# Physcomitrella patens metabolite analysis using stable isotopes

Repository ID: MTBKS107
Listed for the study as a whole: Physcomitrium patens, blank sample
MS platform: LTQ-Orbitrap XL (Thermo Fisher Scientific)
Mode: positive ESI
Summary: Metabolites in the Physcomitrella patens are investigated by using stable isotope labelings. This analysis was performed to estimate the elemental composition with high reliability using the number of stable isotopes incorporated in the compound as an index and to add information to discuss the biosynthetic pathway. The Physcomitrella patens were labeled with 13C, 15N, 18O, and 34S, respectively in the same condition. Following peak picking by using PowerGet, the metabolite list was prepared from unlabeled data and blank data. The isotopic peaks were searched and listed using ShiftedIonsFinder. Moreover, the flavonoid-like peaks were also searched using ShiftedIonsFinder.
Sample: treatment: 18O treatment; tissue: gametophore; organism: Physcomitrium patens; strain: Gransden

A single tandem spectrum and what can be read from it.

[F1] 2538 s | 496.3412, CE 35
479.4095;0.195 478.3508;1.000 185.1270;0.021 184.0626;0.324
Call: Ion formula probably C24H51NO7P+. A better scan would help confirm this. Much of the strong signal is not assigned to this ion.
